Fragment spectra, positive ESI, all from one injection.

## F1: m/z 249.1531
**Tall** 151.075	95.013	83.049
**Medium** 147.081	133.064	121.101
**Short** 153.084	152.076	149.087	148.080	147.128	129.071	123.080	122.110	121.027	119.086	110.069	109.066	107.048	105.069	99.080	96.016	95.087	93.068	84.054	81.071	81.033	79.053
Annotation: Likely formula C15H20O3 ([M+H]+, ion C15H21O3+). Confidence 0.86. Observed at 23.4 min.
Candidates for C15H20O3 [M+H]+, with the chance of each: Dehydrongaione, CC(C)=CC(=O)CC1(C)CCC(c2ccoc2)O1 15%; 1-(furan-3-yl)-4,8-dimethylnon-7-ene-1,6-dione, CC(C)=CC(=O)CC(C)CCC(=O)c1ccoc1 15%; CC(C)=CC(=O)C1C(C)CCC1(O)c1ccoc1 5%; something else 65%
Assigned peaks: m/z 83.049 C5H7O+; m/z 95.013 C5H3O2+; m/z 109.066 C7H9O+; m/z 121.101 C9H13+; m/z 133.064 C9H9O+; m/z 147.081 C10H11O+; m/z 151.075 C9H11O2+ (C6H10O lost)

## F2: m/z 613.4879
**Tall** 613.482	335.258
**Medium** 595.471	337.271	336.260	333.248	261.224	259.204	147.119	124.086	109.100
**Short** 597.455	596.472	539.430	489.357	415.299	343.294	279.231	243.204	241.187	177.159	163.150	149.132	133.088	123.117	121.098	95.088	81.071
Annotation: Likely formula C39H64O5 ([M+H]+, ion C39H65O5+). Class: Glycerolipids. Confidence 0.88. Observed at 23.4 min.
Assigned peaks: m/z 109.100 C8H13+; m/z 123.117 C9H15+; m/z 149.132 C11H17+; m/z 259.204 C18H27O+; m/z 279.231 C18H31O2+; m/z 335.258 C21H35O3+; m/z 337.271 C21H37O3+; m/z 489.357 C30H49O5+; m/z 595.471 C39H63O4+ (H2O lost); m/z 597.455 C38H61O5+ (CH4 lost); m/z 613.482 precursor

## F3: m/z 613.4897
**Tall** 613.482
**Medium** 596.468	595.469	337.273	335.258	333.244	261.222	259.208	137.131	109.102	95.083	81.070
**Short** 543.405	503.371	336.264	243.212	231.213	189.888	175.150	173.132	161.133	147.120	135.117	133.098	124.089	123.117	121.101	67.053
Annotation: Best ion formula, uncertain: C39H65O5+. Observed at 23.4 min.
Assigned peaks: m/z 67.053 C5H7+; m/z 81.070 C6H9+; m/z 109.102 C8H13+; m/z 121.101 C9H13+; m/z 123.117 C9H15+; m/z 135.117 C10H15+; m/z 137.131 C10H17+; m/z 161.133 C12H17+; m/z 173.132 C13H17+; m/z 243.212 C18H27+; m/z 261.222 C18H29O+; m/z 333.244 C21H33O3+; m/z 335.258 C21H35O3+; m/z 337.273 C21H37O3+; m/z 503.371 C31H51O5+; m/z 543.405 C34H55O5+ (C5H10 lost); m/z 595.469 C39H63O4+ (H2O lost); m/z 613.482 precursor

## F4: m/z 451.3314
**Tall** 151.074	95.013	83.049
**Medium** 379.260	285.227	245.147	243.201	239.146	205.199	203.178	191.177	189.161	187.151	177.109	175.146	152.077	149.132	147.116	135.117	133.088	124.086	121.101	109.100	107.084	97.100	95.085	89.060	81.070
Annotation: Fragments with one fitting formula: 149.132 C11H17+, 135.117 C10H15+, 121.101 C9H13+, 97.100 C7H13+, 95.085 C7H11+, 95.013 C5H3O2+, 89.060 C4H9O2+, 81.070 C6H9+. Commonly read as 89.060 (polyethylene glycol unit), though other structures fit. Observed at 23.5 min.

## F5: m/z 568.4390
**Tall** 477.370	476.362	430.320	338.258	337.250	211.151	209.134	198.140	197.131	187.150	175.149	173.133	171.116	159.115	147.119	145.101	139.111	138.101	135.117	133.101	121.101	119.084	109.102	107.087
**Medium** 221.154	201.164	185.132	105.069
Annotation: Precursor loses C3H9NO2 to 477.370. Fragments with one fitting formula: 145.101 C11H13+, 135.117 C10H15+, 133.101 C10H13+, 121.101 C9H13+, 109.102 C8H13+, 107.087 C8H11+. Observed at 23.6 min.

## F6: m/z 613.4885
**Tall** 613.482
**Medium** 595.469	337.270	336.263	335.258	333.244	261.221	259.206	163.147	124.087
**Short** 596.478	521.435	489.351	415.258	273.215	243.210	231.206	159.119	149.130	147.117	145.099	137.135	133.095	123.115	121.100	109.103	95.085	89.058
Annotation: Best ion formula, uncertain: C39H65O5+. Observed at 23.4 min.
Assigned peaks: m/z 95.085 C7H11+; m/z 121.100 C9H13+; m/z 123.115 C9H15+; m/z 147.117 C11H15+; m/z 163.147 C12H19+; m/z 243.210 C18H27+; m/z 259.206 C18H27O+; m/z 261.221 C18H29O+; m/z 333.244 C21H33O3+; m/z 335.258 C21H35O3+; m/z 337.270 C21H37O3+; m/z 521.435 C36H57O2+ (C3H8O3 lost); m/z 595.469 C39H63O4+ (H2O lost); m/z 613.482 precursor

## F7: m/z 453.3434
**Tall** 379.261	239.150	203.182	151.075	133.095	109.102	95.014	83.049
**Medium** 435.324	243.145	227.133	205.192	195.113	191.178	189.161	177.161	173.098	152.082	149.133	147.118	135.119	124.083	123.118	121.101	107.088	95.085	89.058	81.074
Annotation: Best ion formula, uncertain: C30H45O3+. This scan alone may not settle the call. Confidence 0.76. Observed at 23.4 min.
Assigned peaks: m/z 83.049 C5H7O+; m/z 95.014 C5H3O2+; m/z 95.085 C7H11+; m/z 109.102 C8H13+; m/z 121.101 C9H13+; m/z 123.118 C9H15+; m/z 147.118 C11H15+; m/z 149.133 C11H17+; m/z 151.075 C9H11O2+; m/z 191.178 C14H23+; m/z 379.261 C26H35O2+ (C4H10O lost); m/z 435.324 C30H43O2+ (H2O lost)

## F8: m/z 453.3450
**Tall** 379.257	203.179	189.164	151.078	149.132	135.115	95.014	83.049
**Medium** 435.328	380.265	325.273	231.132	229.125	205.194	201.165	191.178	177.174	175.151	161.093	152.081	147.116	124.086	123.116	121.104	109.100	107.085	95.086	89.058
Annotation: Precursor loses H2O to 435.328. Fragments with one fitting formula: 149.132 C11H17+, 95.086 C7H11+, 89.058 C4H9O2+. Commonly read as 89.058 (polyethylene glycol unit), though other structures fit. Observed at 23.5 min.

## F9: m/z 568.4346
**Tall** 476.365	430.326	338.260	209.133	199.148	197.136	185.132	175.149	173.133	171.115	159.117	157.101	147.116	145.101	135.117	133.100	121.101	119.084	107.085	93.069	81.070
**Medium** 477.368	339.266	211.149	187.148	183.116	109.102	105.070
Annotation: Formula candidates: C36H58NO4+ (95% of fragment height). Fragments with one fitting formula: 159.117 C12H15+, 157.101 C12H13+, 145.101 C11H13+, 135.117 C10H15+, 121.101 C9H13+, 109.102 C8H13+, 105.070 C8H9+, 81.070 C6H9+. Observed at 23.6 min.

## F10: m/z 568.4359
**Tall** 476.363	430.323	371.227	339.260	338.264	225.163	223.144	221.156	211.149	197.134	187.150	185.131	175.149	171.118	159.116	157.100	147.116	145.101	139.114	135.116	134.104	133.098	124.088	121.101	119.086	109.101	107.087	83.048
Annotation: Formula candidates: C31H58N3O6+ (90% of fragment height). Fragments with one fitting formula: 145.101 C11H13+, 121.101 C9H13+, 119.086 C9H11+, 109.101 C8H13+. Observed at 23.6 min.

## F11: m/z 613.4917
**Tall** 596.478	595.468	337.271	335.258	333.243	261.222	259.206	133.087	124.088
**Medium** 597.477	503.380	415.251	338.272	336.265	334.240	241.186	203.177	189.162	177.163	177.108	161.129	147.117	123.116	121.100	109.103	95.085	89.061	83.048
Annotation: Likely formula C39H64O5 ([M+H]+, ion C39H65O5+). This scan alone may not settle the call. Confidence 0.82. Observed at 23.4 min.
Assigned peaks: m/z 83.048 C5H7O+; m/z 95.085 C7H11+; m/z 121.100 C9H13+; m/z 123.116 C9H15+; m/z 147.117 C11H15+; m/z 177.163 C13H21+; m/z 189.162 C14H21+; m/z 203.177 C15H23+; m/z 259.206 C18H27O+; m/z 261.222 C18H29O+; m/z 333.243 C21H33O3+; m/z 335.258 C21H35O3+; m/z 337.271 C21H37O3+; m/z 415.251 C25H35O5+; m/z 595.468 C39H63O4+ (H2O lost)

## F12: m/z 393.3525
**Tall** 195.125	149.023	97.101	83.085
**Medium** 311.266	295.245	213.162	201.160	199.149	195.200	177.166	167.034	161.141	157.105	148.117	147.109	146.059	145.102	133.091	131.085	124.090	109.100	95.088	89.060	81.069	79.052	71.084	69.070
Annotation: Fragments with one fitting formula: 145.102 C11H13+, 131.085 C10H11+, 97.101 C7H13+, 89.060 C4H9O2+, 83.085 C6H11+, 71.084 C5H11+, 69.070 C5H9+. Commonly read as 89.060 (polyethylene glycol unit), though other structures fit. Observed at 23.4 min.

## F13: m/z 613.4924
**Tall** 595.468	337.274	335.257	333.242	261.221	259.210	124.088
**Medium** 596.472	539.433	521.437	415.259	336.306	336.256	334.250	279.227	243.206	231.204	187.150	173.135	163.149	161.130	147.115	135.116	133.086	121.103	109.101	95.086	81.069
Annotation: Likely formula C39H64O5 ([M+H]+, ion C39H65O5+). This scan alone may not settle the call. Confidence 0.81. Observed at 23.4 min.
Assigned peaks: m/z 81.069 C6H9+; m/z 95.086 C7H11+; m/z 109.101 C8H13+; m/z 135.116 C10H15+; m/z 147.115 C11H15+; m/z 163.149 C12H19+; m/z 187.150 C14H19+; m/z 261.221 C18H29O+; m/z 333.242 C21H33O3+; m/z 335.257 C21H35O3+; m/z 337.274 C21H37O3+; m/z 521.437 C36H57O2+ (C3H8O3 lost); m/z 595.468 C39H63O4+ (H2O lost)

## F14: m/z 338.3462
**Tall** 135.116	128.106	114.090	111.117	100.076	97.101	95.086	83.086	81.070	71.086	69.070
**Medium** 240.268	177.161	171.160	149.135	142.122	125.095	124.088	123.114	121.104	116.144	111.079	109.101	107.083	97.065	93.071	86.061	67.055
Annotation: Tentatively the lipid FA 22:1 amide (C22H43NO, [M+H]+). Confidence 0.65. Observed at 23.6 min.
Assigned peaks: m/z 67.055 C5H7+; m/z 69.070 C5H9+; m/z 71.086 C5H11+; m/z 81.070 C6H9+; m/z 83.086 C6H11+; m/z 93.071 C7H9+; m/z 95.086 C7H11+; m/z 97.065 C6H9O+; m/z 97.101 C7H13+; m/z 100.076 C5H10NO+; m/z 109.101 C8H13+; m/z 111.079 C7H11O+; m/z 111.117 C8H15+; m/z 114.090 C6H12NO+; m/z 116.144 C7H18N+; m/z 125.095 C8H13O+; m/z 128.106 C7H14NO+; m/z 135.116 C10H15+; m/z 142.122 C8H16NO+; m/z 240.268 C16H34N+ (C6H10O lost)

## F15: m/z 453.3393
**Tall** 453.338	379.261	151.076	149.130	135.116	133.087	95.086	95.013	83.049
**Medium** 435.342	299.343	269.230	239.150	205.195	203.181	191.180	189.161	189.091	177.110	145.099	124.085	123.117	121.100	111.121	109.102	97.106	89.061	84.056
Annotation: Best ion formula, uncertain: C30H45O3+. Confidence 0.79. Observed at 23.4 min.
Assigned peaks: m/z 83.049 C5H7O+; m/z 95.013 C5H3O2+; m/z 95.086 C7H11+; m/z 109.102 C8H13+; m/z 121.100 C9H13+; m/z 123.117 C9H15+; m/z 135.116 C10H15+; m/z 151.076 C9H11O2+; m/z 189.091 C12H13O2+; m/z 191.180 C14H23+; m/z 205.195 C15H25+; m/z 379.261 C26H35O2+ (C4H10O lost); m/z 453.338 precursor

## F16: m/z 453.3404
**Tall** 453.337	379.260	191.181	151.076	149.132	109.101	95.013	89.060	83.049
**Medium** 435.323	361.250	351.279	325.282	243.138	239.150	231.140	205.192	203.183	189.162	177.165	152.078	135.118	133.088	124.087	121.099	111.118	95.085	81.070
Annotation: Best ion formula, uncertain: C30H45O3+. This scan alone may not settle the call. Confidence 0.77. Observed at 23.5 min.
Assigned peaks: m/z 81.070 C6H9+; m/z 83.049 C5H7O+; m/z 95.013 C5H3O2+; m/z 95.085 C7H11+; m/z 109.101 C8H13+; m/z 111.118 C8H15+; m/z 149.132 C11H17+; m/z 151.076 C9H11O2+; m/z 177.165 C13H21+; m/z 189.162 C14H21+; m/z 243.138 C16H19O2+; m/z 379.260 C26H35O2+ (C4H10O lost); m/z 435.323 C30H43O2+ (H2O lost); m/z 453.337 precursor

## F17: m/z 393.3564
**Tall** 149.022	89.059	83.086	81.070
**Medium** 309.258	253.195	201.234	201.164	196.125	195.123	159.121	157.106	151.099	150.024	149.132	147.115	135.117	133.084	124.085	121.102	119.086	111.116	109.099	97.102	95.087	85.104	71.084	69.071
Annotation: Fragments with one fitting formula: 135.117 C10H15+, 121.102 C9H13+, 119.086 C9H11+, 111.116 C8H15+, 97.102 C7H13+, 89.059 C4H9O2+, 83.086 C6H11+, 71.084 C5H11+, 69.071 C5H9+. Commonly read as 89.059 (polyethylene glycol unit), though other structures fit. Observed at 23.4 min.

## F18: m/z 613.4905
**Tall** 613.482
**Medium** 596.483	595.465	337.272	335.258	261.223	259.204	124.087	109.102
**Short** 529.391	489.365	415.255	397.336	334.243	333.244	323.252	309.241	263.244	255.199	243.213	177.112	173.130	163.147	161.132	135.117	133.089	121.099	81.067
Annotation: Likely formula C39H64O5 ([M+H]+, ion C39H65O5+). This scan alone may not settle the call. Confidence 0.82. Observed at 23.4 min.
Assigned peaks: m/z 109.102 C8H13+; m/z 135.117 C10H15+; m/z 161.132 C12H17+; m/z 163.147 C12H19+; m/z 259.204 C18H27O+; m/z 261.223 C18H29O+; m/z 309.241 C19H33O3+; m/z 333.244 C21H33O3+; m/z 335.258 C21H35O3+; m/z 337.272 C21H37O3+; m/z 529.391 C33H53O5+ (C6H12 lost); m/z 595.465 C39H63O4+ (H2O lost); m/z 613.482 precursor

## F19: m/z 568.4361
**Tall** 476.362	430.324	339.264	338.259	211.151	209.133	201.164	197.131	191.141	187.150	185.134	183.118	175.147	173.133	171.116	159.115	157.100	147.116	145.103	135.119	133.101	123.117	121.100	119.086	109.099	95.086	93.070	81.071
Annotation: Fragments with one fitting formula: 133.101 C10H13+, 123.117 C9H15+, 119.086 C9H11+, 95.086 C7H11+. Observed at 23.6 min.

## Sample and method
Listed for the study as a whole: Myoporeae, Eremophila, Bontia daphnoides, Myoporum
MS platform: micrOTOF-Q II
Study design: Leaf extracts of 291 species and subspecies of the plant tribe Myoporeae, mainly Eremophila, were profiled by untargeted LC-MS/MS to build a molecular network of chemical diversity. Samples are grouped by phylogenetic clade, leaf traits, pollination, distribution and traditional use. Pooled QC samples are included.
This injection: material: leaf extract
Study: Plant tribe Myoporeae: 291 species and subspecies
